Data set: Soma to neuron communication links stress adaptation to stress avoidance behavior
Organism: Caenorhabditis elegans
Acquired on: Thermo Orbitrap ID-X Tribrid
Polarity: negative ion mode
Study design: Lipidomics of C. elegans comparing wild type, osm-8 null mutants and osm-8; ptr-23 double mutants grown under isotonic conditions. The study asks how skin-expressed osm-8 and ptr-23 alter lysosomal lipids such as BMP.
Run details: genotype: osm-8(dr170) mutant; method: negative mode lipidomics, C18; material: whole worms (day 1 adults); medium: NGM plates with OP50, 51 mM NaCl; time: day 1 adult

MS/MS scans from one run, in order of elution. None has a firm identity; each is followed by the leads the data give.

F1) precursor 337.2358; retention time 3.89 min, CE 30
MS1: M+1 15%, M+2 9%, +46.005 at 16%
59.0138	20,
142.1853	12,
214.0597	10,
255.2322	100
Ion formula probably C18H34NaO4-. Another ion of the same compound would help confirm this.
Peak formulas, by exact mass: m/z 255.2322 C16H31O2-; m/z 59.0138 C2H3O2-

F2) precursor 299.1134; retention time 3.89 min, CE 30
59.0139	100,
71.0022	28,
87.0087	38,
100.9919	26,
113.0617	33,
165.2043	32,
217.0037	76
Ion formula probably C14H19O7-. A better scan would help confirm this. The spectrum may be mixed.
Peak formulas, by exact mass: m/z 113.0617 C6H9O2-; m/z 87.0087 C3H3O3-; m/z 59.0139 C2H3O2-

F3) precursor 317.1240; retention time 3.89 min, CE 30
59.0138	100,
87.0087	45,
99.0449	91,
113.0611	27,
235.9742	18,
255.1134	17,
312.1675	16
The ion is C14H21O8-. A better scan would help confirm this. The spectrum may be mixed.
Peak formulas, by exact mass: m/z 113.0611 C6H9O2-; m/z 99.0449 C5H7O2-; m/z 87.0087 C3H3O3-; m/z 59.0138 C2H3O2-

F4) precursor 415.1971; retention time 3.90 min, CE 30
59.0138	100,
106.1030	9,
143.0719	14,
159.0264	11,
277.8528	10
Ion formula probably C20H31O9-. A better scan would help confirm this. The spectrum may be mixed.
Peak formulas, by exact mass: m/z 143.0719 C7H11O3-; m/z 59.0138 C2H3O2-

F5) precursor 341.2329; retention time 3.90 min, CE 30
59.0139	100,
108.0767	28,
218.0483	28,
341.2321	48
Ion formula probably C19H33O5-. The spectrum may be mixed.
Peak formulas, by exact mass: m/z 341.2321 precursor; m/z 59.0139 C2H3O2-

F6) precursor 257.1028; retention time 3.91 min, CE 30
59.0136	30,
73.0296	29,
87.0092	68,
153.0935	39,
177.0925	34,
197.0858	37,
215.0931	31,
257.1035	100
Ion formula probably C12H17O6-. The spectrum may be mixed.
Peak formulas, by exact mass: m/z 257.1035 precursor; m/z 215.0931 C10H15O5-; m/z 177.0925 C11H13O2-; m/z 87.0092 C3H3O3-; m/z 73.0296 C3H5O2-; m/z 59.0136 C2H3O2-
Candidates for C12H18O6 [M-H]-, with the chance of each: 3-acetyloxy-4-hydroxy-6-oxodec-4-enoic acid, CCCCC(=O)C=C(O)C(CC(=O)O)OC(C)=O (16%); COC(=O)CC(CC=C(C)C)(OC(C)=O)C(=O)O (7%); diacetyl 2,2-diethylbutanedioate, CCC(CC)(CC(=O)OC(C)=O)C(=O)OC(C)=O (4%); something else (73%)

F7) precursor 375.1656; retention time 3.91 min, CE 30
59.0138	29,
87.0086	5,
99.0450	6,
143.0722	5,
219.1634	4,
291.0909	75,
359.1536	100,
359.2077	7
Ion formula probably C17H27O9-. A better scan would help confirm this. Some main peaks are unassigned, so the spectrum may be mixed. The spectrum may be mixed.

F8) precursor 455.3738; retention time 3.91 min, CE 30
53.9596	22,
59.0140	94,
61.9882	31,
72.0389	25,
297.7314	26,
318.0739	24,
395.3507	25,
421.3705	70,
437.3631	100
Ion formula probably C27H51O5-. A better scan would help confirm this. The spectrum may be mixed.

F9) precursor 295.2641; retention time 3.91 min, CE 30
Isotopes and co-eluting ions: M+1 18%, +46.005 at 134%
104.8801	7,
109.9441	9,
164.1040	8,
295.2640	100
Ion formula probably C19H35O2-. A better scan would help confirm this.

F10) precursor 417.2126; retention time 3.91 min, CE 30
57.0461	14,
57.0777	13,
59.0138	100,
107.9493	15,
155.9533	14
The ion is C20H33O9-. A better scan would help confirm this. The spectrum may be mixed.
Peak formulas, by exact mass: m/z 59.0138 C2H3O2-

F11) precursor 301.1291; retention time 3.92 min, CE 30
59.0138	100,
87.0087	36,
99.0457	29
Ion formula probably C14H21O7-. The spectrum may be mixed.
Peak formulas, by exact mass: m/z 99.0457 C5H7O2-; m/z 87.0087 C3H3O3-; m/z 59.0138 C2H3O2-

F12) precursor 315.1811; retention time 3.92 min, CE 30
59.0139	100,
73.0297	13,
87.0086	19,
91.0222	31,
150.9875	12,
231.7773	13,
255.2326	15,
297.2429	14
The ion is C16H27O6-. A better scan would help confirm this. The spectrum may be mixed.
Peak formulas, by exact mass: m/z 87.0086 C3H3O3-; m/z 73.0297 C3H5O2-; m/z 59.0139 C2H3O2-

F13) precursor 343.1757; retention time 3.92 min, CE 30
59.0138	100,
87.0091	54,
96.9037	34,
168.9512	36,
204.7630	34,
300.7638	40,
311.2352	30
Ion formula probably C17H27O7-. The spectrum may be mixed.

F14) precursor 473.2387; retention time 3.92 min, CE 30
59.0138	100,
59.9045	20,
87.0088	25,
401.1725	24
Ion formula probably C23H37O10-. Another ion of the same compound would help confirm this. The spectrum may be mixed.
Peak formulas, by exact mass: m/z 87.0088 C3H3O3-; m/z 59.0138 C2H3O2-

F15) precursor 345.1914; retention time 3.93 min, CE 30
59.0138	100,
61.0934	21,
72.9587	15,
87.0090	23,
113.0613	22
Ion formula probably C17H29O7-. The spectrum may be mixed.
Peak formulas, by exact mass: m/z 113.0613 C6H9O2-; m/z 87.0090 C3H3O3-; m/z 59.0138 C2H3O2-

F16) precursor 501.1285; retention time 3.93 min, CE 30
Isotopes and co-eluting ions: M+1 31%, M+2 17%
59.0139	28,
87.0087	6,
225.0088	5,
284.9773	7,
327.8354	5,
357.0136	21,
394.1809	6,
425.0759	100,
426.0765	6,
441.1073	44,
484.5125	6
Losses from the precursor: C2H4O2 to 441.1073.

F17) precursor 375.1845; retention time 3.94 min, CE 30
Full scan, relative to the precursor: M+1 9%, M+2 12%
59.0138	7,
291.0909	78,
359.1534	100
Candidate ion formulas, none certain: C18H31O6S- (81% of fragment height).

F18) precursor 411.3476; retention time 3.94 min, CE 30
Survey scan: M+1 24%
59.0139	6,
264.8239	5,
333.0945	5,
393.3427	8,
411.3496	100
Ion formula probably C25H47O4-.

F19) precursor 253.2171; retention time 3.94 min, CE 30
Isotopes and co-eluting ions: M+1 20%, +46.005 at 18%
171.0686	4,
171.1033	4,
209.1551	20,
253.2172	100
Ion C16H29O2-, likely [M-H]- of C16H30O2; structure open.
Peak formulas, by exact mass: m/z 253.2172 precursor; m/z 209.1551 C13H21O2-

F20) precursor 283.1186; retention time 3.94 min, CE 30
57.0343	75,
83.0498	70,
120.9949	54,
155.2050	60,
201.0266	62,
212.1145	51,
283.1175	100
The ion is C14H19O6-. A better scan would help confirm this. The spectrum may be mixed.

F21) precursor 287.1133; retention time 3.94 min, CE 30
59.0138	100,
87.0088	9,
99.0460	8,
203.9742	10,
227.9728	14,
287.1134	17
Ion formula probably C13H19O7-. The spectrum may be mixed.
Peak formulas, by exact mass: m/z 287.1134 precursor; m/z 99.0460 C5H7O2-; m/z 87.0088 C3H3O3-; m/z 59.0138 C2H3O2-

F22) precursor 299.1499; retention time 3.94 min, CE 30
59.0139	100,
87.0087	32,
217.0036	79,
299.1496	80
Ion formula probably C15H23O6-. Another ion of the same compound would help confirm this. The spectrum may be mixed.
Peak formulas, by exact mass: m/z 299.1496 precursor; m/z 87.0087 C3H3O3-; m/z 59.0139 C2H3O2-

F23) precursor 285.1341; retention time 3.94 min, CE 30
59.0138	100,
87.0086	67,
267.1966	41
Ion formula probably C14H21O6-. The spectrum may be mixed.
Peak formulas, by exact mass: m/z 87.0086 C3H3O3-; m/z 59.0138 C2H3O2-

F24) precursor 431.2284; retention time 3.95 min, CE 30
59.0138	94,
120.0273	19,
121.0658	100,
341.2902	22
Ion formula probably C21H35O9-. A better scan would help confirm this. The spectrum may be mixed.
Peak formulas, by exact mass: m/z 121.0658 C8H9O-; m/z 59.0138 C2H3O2-

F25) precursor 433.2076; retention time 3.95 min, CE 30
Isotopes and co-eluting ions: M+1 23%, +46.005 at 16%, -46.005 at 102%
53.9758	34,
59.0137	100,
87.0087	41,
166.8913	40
Ion formula probably C20H33O10-. A better scan would help confirm this.
Peak formulas, by exact mass: m/z 87.0087 C3H3O3-; m/z 59.0137 C2H3O2-
